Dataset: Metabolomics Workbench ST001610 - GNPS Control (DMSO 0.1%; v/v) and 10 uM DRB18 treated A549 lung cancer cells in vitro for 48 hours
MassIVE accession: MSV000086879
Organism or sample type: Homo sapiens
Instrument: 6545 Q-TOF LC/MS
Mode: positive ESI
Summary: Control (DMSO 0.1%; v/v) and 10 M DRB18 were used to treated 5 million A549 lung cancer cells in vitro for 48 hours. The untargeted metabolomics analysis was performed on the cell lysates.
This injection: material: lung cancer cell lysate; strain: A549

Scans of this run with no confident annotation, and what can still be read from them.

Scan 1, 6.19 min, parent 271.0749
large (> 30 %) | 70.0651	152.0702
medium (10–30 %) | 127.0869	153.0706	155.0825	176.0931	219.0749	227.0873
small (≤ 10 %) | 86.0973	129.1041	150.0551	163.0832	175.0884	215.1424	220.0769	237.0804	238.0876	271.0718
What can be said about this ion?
Best ion formula, uncertain: C11H15N2O4S+.
Possible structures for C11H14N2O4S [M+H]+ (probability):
  Cc1ncc(CO)c(C2NC(C(=O)O)CS2)c1O (35%)
  Cc1ncc(CO)c(C=NC(CS)C(=O)O)c1O (in silico) (5%)
  none of these (60%)
Assigned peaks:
  271.0718: C11H15N2O4S+ (precursor)
  219.0749: C11H11N2O3+ (loss of H4OS)
  176.0931: C10H12N2O+•
  152.0702: C8H10NO2+
  150.0551: C8H8NO2+
  127.0869: C6H11N2O+
  70.0651: C4H8N+

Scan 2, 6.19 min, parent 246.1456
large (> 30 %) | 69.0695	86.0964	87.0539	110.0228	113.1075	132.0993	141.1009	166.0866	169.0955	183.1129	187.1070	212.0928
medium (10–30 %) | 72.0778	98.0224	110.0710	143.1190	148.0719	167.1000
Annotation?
C10H20N3O4+; most likely C10H19N3O4 as [M+H]+. No structure assigned. Likely class: Carboxylic acids and derivatives.
Possible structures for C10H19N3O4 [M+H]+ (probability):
  Asn-Leu, CC(C)CC(NC(=O)C(N)CC(N)=O)C(=O)O (15%)
  Asparaginyl-Isoleucine, CCC(C)C(NC(=O)C(N)CC(N)=O)C(=O)O (13%)
  none of these (72%)
Assigned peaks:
  187.1070: C8H15N2O3+ (loss of C2H5NO)
  183.1129: C9H15N2O2+ (loss of CH5NO2)
  166.0866: C9H12NO2+ (loss of CH8N2O2)
  148.0719: C4H10N3O3+ (loss of C6H10O)
  113.1075: C6H13N2+
  110.0710: C5H8N3+
  110.0228: C5H4NO2+
  86.0964: C5H12N+
  69.0695: C5H9+

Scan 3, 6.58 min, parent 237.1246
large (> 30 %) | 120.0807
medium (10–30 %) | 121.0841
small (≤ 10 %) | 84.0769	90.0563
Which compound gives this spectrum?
Best ion formula, uncertain: C12H17N2O3+. The call may need more than this one scan.
Assigned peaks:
  120.0807: C8H10N+

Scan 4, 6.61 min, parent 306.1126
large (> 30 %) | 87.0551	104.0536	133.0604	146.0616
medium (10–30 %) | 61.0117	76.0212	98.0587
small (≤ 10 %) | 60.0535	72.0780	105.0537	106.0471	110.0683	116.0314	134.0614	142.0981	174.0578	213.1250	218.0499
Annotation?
Tentatively N(alpha)-acetyl-methionyl-asparagine, CSCCC(NC(C)=O)C(=O)NC(CC(N)=O)C(=O)O or a related isomer (C11H19N3O5S, [M+H]+). Likely class: Carboxylic acids and derivatives.
Possible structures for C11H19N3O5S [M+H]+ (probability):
  N(alpha)-acetyl-methionyl-asparagine, CSCCC(NC(C)=O)C(=O)NC(CC(N)=O)C(=O)O (65%)
  none of these (35%)
Assigned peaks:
  174.0578: C7H12NO2S+
  142.0981: C6H12N3O+
  133.0604: C4H9N2O3+
  105.0537: C4H9O3+
  104.0536: C4H10NS+
  87.0551: C3H7N2O+
  76.0212: C2H6NS+

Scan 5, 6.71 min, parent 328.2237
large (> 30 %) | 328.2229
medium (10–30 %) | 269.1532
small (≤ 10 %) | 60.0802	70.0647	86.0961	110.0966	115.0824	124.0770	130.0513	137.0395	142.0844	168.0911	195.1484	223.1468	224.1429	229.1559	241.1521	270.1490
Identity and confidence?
Small ions: 110.0966 C7H12N+, 86.0961 C5H12N+, 70.0647 C4H8N+, 60.0802 C3H10N+.

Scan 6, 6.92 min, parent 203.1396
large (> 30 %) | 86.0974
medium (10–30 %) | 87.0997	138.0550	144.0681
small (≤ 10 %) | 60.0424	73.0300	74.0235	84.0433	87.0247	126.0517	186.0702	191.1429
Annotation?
Best ion formula, uncertain: C9H19N2O3+. The call may need more than this one scan.

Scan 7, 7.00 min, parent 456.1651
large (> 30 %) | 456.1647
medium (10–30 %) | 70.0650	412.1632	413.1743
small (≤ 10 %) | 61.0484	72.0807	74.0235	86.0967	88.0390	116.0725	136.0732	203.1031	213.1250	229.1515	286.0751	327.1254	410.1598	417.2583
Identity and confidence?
Small ions: 88.0390 C3H6NO2+, 86.0967 C5H12N+, 74.0235 C2H4NO2+, 72.0807 C4H10N+, 70.0650 C4H8N+.

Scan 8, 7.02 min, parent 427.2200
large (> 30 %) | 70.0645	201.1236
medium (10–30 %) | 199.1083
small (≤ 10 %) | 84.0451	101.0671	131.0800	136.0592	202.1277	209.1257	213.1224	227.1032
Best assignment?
Best ion formula, uncertain: C19H31N4O7+.
Possible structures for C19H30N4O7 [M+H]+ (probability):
  O=C(O)CCCNC(=O)C1CCCN1C(=O)C(CCC(=O)O)NC(=O)C1CCCN1 (in silico) (14%)
  none of these (86%)
Assigned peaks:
  227.1032: C10H15N2O4+
  213.1224: C10H17N2O3+
  201.1236: C9H17N2O3+
  199.1083: C9H15N2O3+
  70.0645: C4H8N+

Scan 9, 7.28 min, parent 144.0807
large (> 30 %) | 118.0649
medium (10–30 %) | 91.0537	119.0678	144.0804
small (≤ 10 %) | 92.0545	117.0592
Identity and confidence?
Best ion formula, uncertain: C10H10N+.
Assigned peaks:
  144.0804: C10H10N+ (precursor)
  118.0649: C8H8N+ (loss of C2H2)
  91.0537: C7H7+ (loss of C3H3N)

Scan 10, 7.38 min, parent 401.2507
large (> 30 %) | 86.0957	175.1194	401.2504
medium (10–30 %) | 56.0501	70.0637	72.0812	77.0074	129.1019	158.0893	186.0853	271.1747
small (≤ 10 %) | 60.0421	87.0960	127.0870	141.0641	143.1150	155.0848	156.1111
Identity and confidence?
Small ions: 155.0848 C12H11+, 127.0870 C6H11N2O+, 86.0957 C5H12N+, 72.0812 C4H10N+, 56.0501 C3H6N+.

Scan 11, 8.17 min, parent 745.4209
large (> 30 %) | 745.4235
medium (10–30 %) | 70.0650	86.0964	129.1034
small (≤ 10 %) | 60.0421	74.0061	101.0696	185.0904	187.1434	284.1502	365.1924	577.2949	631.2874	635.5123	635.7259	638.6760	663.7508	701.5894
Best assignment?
Small ions: 86.0964 C5H12N+, 70.0650 C4H8N+.

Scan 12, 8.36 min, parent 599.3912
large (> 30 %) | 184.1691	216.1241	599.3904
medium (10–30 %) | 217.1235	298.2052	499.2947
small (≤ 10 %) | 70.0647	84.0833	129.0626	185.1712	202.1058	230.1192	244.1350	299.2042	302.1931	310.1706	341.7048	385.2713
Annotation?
Small ions: 70.0647 C4H8N+.

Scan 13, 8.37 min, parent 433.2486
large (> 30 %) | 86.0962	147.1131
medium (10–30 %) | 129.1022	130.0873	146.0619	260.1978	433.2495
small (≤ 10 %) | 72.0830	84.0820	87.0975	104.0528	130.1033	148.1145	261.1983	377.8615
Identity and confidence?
C19H37N4O5S+; most likely C19H36N4O5S as [M+H]+. No structure assigned. Likely class: Polypeptides.
Assigned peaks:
  433.2495: C19H37N4O5S+ (precursor)
  147.1131: C6H15N2O2+
  129.1022: C6H13N2O+
  104.0528: C4H10NS+
  86.0962: C5H12N+

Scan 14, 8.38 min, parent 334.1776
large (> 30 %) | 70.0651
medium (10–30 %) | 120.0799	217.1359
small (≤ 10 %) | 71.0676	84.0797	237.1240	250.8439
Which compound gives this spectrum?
Tentatively Pro-Phe-Ala, CC(NC(=O)C(Cc1ccccc1)NC(=O)C1CCCN1)C(=O)O or a related isomer (C17H23N3O4, [M+H]+).
Possible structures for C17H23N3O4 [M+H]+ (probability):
  Pro-Phe-Ala, CC(NC(=O)C(Cc1ccccc1)NC(=O)C1CCCN1)C(=O)O (66%)
  none of these (34%)
Assigned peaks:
  237.1240: C12H17N2O3+ (loss of C5H7NO)
  120.0799: C8H10N+
  70.0651: C4H8N+

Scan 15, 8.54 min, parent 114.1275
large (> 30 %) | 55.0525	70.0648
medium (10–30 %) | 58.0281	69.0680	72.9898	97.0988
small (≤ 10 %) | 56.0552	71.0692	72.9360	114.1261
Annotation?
Composition C7H16N+; not identified further. May be an in-source fragment. Some main peaks are unassigned, so the spectrum may be mixed.

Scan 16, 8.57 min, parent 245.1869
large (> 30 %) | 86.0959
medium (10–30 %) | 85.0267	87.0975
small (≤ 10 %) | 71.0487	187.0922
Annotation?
Small ions: 86.0959 C5H12N+. Tentative formulas, best first: C12H25N2O3+ 0.39.

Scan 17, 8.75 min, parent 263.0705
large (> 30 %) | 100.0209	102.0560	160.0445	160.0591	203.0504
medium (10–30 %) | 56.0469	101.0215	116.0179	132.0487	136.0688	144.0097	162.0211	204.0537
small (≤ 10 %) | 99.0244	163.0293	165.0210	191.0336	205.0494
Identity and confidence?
Unknown.

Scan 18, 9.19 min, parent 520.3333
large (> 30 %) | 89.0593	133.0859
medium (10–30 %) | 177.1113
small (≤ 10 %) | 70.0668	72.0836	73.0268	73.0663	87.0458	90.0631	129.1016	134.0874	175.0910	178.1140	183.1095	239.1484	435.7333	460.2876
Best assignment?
Small ions: 133.0859 C6H13O3+, 89.0593 C4H9O2+.

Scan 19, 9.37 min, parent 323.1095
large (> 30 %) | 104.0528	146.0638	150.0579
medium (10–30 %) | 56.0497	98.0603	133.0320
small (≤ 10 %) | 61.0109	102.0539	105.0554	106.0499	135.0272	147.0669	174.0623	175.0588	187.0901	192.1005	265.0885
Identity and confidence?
[M+H]+ of C12H22N2O4S2; probably CSCCC(NC(=O)C(CCSC)NC(C)=O)C(=O)O or a near isomer. Likely class: Carboxylic acids and derivatives.
Possible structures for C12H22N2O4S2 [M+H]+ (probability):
  CSCCC(NC(=O)C(CCSC)NC(C)=O)C(=O)O (75%)
  none of these (25%)
Assigned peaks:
  150.0579: C5H12NO2S+
  146.0638: C6H12NOS+
  133.0320: C5H9O2S+
  106.0499: C3H8NO3+
  104.0528: C4H10NS+
  98.0603: C5H8NO+
  61.0109: C2H5S+
  56.0497: C3H6N+

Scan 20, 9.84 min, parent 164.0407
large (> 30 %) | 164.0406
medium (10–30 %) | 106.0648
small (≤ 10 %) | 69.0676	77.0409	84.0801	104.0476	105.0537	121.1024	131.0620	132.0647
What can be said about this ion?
Unassigned.

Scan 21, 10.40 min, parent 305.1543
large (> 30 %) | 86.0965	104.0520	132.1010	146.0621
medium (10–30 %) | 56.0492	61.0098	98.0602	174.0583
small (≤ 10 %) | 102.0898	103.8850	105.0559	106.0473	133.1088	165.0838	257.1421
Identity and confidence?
Tentatively N-acetyl-methionyl-leucine, CSCCC(NC(C)=O)C(=O)NC(CC(C)C)C(=O)O or a related isomer (C13H24N2O4S, [M+H]+). Likely class: Carboxylic acids and derivatives.
Possible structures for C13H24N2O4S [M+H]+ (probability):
  N-acetyl-methionyl-leucine, CSCCC(NC(C)=O)C(=O)NC(CC(C)C)C(=O)O (42%)
  N-acetyl-methionyl-isoleucine, CCC(C)C(NC(=O)C(CCSC)NC(C)=O)C(=O)O (10%)
  none of these (48%)
Assigned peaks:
  174.0583: C7H12NO2S+
  132.1010: C6H14NO2+
  104.0520: C4H10NS+
  98.0602: C5H8NO+
  86.0965: C5H12N+
  61.0098: C2H5S+
  56.0492: C3H6N+

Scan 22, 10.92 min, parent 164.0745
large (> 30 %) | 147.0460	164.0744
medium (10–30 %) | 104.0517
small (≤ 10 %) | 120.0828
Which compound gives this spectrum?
Best ion formula, uncertain: C6H14NO2S+.

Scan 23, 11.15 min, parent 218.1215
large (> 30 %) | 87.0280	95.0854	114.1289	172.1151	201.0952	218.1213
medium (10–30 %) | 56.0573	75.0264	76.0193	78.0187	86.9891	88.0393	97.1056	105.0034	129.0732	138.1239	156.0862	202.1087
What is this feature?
Best ion formula, uncertain: C10H20NO2S+. The call may need more than this one scan.

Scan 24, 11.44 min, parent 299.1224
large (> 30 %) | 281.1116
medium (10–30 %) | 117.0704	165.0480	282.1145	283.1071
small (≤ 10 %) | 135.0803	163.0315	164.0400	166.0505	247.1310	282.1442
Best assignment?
Tentatively Cc1ccc2nc(SCC(C)(O)c3ccccc3)[nH]c2c1 (C17H18N2OS, [M+H]+). Likely class: Benzimidazoles.
Possible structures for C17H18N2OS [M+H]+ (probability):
  Cc1ccc2nc(SCC(C)(O)c3ccccc3)[nH]c2c1 (60%)
  none of these (40%)
Assigned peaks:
  281.1116: C17H17N2S+ (loss of H2O)
  165.0480: C8H9N2S+
  163.0315: C8H7N2S+
  135.0803: C9H11O+
  117.0704: C9H9+

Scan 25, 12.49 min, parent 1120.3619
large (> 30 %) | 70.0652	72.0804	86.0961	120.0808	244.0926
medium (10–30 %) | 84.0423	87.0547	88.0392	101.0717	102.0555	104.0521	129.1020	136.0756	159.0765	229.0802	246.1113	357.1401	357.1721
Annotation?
Small ions: 120.0808 C8H10N+, 102.0555 C4H8NO2+, 101.0717 C4H9N2O+, 88.0392 C3H6NO2+, 87.0547 C3H7N2O+, 86.0961 C5H12N+, 72.0804 C4H10N+, 70.0652 C4H8N+.
